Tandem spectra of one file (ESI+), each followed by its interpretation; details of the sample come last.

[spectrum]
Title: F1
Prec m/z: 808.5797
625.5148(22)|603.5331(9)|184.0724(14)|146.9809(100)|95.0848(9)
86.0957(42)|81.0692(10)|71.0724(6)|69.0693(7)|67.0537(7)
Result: Peaks explained: 146.9809 C2H5NaO4P+, 86.0957 C5H12N+. C44H84NNaO8P+; most likely C44H84NO8P as [M+Na]+. No structure assigned. Class: Glycerophospholipids. (p = 0.74). Retention 914 s.

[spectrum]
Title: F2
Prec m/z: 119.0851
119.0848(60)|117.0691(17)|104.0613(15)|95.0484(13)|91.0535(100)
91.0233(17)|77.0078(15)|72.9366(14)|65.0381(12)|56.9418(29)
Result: Tentative composition C9H11+. Retention 909 s.

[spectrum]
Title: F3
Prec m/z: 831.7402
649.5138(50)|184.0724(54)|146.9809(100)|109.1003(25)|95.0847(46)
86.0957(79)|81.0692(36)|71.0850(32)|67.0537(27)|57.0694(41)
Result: Small ions: 95.0847 C7H11+, 86.0957 C5H12N+, 81.0692 C6H9+, 71.0850 C5H11+, 57.0694 C4H9+. Retention 916 s.

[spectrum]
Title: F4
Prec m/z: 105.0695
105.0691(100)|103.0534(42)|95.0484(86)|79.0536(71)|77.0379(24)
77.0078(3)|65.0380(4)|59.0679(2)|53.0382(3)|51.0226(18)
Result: The ion is C8H9+. Retention 909 s.

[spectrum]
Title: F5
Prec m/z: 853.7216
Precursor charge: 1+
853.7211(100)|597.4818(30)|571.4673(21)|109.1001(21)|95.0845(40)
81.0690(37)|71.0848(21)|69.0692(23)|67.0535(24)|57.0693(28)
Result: Small ions: 95.0845 C7H11+, 81.0690 C6H9+, 69.0692 C5H9+, 67.0535 C5H7+, 57.0693 C4H9+. Retention 920 s.

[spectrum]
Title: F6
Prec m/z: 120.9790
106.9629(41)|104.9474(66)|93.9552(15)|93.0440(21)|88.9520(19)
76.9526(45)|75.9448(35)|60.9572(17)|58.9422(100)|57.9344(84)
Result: Reads as inorganic or metal-containing ion. (p = 0.80). Retention 920 s.

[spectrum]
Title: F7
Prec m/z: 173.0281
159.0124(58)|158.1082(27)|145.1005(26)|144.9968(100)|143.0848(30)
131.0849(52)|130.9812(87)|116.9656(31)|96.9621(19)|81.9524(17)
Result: Reads as inorganic or metal-containing ion. This scan alone may not settle the call. (p = 0.78). Retention 914 s.

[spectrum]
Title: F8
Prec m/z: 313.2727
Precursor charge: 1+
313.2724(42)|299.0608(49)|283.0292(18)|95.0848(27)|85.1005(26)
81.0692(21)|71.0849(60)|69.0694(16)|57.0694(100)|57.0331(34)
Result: Main product ions: 71.0849 C5H11+, 57.0694 C4H9+, 57.0331 C3H5O+. A weak lead: MG 16:0, C19H38O4, [M+H-H2O]+. (p = 0.63). Retention 910 s.

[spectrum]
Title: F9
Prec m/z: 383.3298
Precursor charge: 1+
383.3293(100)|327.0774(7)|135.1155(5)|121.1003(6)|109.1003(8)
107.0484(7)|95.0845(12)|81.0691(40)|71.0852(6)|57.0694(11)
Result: Main product ions: 109.1003 C8H13+, 95.0845 C7H11+, 81.0691 C6H9+, 57.0694 C4H9+. Tentatively 3,5-cholestadien-7-one, CC(C)CCCC(C)C1CCC2C3C(=O)C=C4C=CCCC4(C)C3CCC12C or a related isomer (C27H42O, [M+H]+). Class: Steroids and steroid derivatives. (p = 0.51). Retention 915 s.
Structure candidates for C27H42O [M+H]+, most likely first: 3,5-cholestadien-7-one, CC(C)CCCC(C)C1CCC2C3C(=O)C=C4C=CCCC4(C)C3CCC12C 41%; CC(C)CCCC(C)C1CCC2C3=CC=C4CC(=O)CCC4(C)C3CCC21C 20%; CC(C)CCCC(C)C1CCC2C3=CC(=O)C4CC=CCC4(C)C3CCC21C 6%; not listed 33%

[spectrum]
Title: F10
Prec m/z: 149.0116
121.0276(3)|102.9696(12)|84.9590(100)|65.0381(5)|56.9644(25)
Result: Reads as calcium adduct ion (CaC3H9O4+). (p = 0.96). Retention 918 s.

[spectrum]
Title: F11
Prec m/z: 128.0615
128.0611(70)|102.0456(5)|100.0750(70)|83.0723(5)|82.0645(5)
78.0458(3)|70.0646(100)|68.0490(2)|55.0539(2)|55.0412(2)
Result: No confident match or formula. Retention 915 s.

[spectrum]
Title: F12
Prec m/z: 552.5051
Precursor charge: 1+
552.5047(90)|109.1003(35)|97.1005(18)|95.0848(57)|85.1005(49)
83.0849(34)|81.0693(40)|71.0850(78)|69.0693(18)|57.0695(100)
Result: Tentative composition C35H67O4+. Retention 912 s.

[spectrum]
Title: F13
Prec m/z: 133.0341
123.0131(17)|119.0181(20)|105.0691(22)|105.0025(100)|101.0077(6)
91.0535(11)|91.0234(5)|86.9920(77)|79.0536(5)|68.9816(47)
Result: Reads as magnesium adduct ion (MgC3H9O4+). (p = 0.97). Retention 913 s.

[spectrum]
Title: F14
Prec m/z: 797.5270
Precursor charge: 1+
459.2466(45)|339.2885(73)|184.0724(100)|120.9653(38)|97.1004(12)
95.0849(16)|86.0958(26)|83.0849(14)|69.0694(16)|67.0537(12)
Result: Small ions: 97.1004 C7H13+, 95.0849 C7H11+, 86.0958 C5H12N+, 83.0849 C6H11+, 69.0694 C5H9+. Retention 914 s.

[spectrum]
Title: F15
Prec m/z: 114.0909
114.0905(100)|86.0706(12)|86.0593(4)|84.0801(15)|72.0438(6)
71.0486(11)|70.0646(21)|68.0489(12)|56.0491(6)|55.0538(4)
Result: C6H12NO+; most likely C6H11NO as [M+H]+. No structure assigned. (p = 0.71). Retention 920 s.
Structure candidates for C6H11NO [M+H]+, most likely first: Caprolactam, OC1=NCCCCC1 33%; 2-imino-4-methylpentanal, CC(C)CC(=N)C=O 5%; 2-iminohexanal, CCCCC(=N)C=O 5%; not listed 57%

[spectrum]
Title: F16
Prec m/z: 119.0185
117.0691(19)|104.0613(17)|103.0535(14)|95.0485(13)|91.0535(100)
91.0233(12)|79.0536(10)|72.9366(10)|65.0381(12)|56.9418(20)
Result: Reads as inorganic or metal-containing ion. This scan alone may not settle the call. (p = 0.78). Retention 917 s.

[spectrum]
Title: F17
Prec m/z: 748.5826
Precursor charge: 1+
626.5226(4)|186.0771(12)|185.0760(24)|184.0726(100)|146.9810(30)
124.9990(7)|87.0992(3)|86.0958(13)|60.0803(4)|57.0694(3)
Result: Main product ions: 184.0726 C5H15NO4P+, 124.9990 C2H6O4P+, 86.0958 C5H12N+. Likely the lipid PC 33:0 (C41H82NO8P, [M+H]+). (p = 0.86). Retention 915 s.

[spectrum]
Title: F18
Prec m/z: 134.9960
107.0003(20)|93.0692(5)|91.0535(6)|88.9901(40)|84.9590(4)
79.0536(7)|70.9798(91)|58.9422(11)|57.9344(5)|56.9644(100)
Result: Reads as calcium adduct ion (CaC2H7O4+). (p = 0.93). Retention 918 s.

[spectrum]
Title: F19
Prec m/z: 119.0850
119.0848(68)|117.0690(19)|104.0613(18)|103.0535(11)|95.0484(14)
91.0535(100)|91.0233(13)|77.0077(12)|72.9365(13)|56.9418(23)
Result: Assigned ions: 103.0535 C8H7+, 91.0535 C7H7+. Tentative composition C9H11+. (p = 0.78). Retention 921 s.

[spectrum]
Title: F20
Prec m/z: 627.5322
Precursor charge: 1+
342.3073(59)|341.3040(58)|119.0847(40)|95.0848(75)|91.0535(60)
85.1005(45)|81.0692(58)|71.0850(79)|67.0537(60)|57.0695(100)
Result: Tentative composition C41H71O4+. The call may need more than this one scan. (p = 0.50). Retention 912 s.

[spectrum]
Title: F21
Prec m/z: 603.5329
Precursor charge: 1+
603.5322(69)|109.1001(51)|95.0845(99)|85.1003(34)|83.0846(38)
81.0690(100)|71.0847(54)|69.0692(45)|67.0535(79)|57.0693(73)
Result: Fragments: 109.1001 C8H13+, 95.0845 C7H11+, 81.0690 C6H9+, 71.0847 C5H11+, 67.0535 C5H7+, 57.0693 C4H9+. C39H71O4+; most likely C39H72O5 as [M+H-H2O]+. No structure assigned. Class: Glycerolipids. (p = 0.90). Retention 921 s.

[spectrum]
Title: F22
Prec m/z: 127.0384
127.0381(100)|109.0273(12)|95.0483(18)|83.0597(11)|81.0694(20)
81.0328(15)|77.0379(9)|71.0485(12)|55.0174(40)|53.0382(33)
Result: The ion is C6H7O3+. Possibly formed in the source. Retention 915 s.

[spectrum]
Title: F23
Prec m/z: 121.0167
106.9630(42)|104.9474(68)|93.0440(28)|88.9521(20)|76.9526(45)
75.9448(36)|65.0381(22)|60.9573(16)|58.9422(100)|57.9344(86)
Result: Reads as inorganic or metal-containing ion. (p = 0.80). Retention 914 s.

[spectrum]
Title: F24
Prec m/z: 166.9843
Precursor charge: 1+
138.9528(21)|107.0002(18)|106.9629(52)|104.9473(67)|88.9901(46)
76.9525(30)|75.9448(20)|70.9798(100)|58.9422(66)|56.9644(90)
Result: Reads as inorganic or metal-containing ion. (p = 0.80). Retention 913 s.

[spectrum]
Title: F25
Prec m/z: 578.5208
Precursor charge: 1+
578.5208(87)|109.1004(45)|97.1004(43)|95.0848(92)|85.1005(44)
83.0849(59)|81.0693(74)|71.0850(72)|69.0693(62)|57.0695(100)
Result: Tentative composition C37H69O4+. Retention 920 s.

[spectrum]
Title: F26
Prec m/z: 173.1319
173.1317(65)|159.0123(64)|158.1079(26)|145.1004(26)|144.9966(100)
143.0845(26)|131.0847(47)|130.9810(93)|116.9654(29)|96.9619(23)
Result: Tentative composition C13H17+. Possibly formed in the source. Much of the strong signal is not assigned to this ion. Retention 917 s.

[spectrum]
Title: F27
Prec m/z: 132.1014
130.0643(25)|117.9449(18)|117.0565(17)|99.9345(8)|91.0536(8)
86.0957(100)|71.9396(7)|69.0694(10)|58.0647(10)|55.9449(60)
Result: C6H14NO2+; most likely C6H13NO2 as [M+H]+. No structure assigned. Retention 910 s.

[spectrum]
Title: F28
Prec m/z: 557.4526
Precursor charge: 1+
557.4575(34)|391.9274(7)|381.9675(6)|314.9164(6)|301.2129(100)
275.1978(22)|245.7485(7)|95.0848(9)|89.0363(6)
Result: Ranked ion formulas (unconfirmed): C36H61O4+ (58% of fragment height). Small ions: 95.0848 C7H11+. Retention 916 s.

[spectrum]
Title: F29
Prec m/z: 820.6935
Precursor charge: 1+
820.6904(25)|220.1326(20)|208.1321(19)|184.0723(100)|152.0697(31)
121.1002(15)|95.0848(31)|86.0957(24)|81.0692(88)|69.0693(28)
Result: Small ions: 152.0697 C8H10NO2+, 95.0848 C7H11+, 86.0957 C5H12N+, 81.0692 C6H9+, 69.0693 C5H9+. Retention 919 s.

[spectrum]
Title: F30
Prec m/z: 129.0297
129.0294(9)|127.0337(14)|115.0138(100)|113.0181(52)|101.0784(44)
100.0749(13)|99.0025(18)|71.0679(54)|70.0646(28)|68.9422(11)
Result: Reads as magnesium adduct ion (MgC6H5N2+). (p = 0.91). Retention 918 s.

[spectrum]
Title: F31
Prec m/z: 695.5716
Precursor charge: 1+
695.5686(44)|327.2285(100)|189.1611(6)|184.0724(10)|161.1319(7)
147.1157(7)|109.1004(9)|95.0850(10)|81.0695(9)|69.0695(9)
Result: Peaks explained: 327.2285 C22H31O2+, 109.1004 C8H13+, 95.0850 C7H11+, 69.0695 C5H9+. Likely the lipid CE 20:4 (C47H76O2, [M+Na]+). (p = 0.76). Retention 915 s.

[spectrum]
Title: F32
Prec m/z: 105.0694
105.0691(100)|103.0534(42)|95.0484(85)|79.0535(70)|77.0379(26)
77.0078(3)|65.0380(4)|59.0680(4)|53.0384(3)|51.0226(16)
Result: The ion is C8H9+. Possibly formed in the source. Retention 921 s.

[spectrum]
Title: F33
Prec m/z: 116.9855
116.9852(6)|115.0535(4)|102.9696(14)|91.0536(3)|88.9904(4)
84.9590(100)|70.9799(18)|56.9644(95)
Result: Reads as inorganic or metal-containing ion. (p = 0.80). Retention 912 s.

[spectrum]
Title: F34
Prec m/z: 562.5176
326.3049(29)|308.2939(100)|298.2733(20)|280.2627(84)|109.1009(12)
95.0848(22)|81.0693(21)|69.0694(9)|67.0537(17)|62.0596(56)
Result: Main product ions: 95.0848 C7H11+, 81.0693 C6H9+, 62.0596 C2H8NO+. Tentative composition C36H68NO3+. Retention 918 s.

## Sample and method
Mass spectrometer: Orbitrap Fusion Lumos
Sample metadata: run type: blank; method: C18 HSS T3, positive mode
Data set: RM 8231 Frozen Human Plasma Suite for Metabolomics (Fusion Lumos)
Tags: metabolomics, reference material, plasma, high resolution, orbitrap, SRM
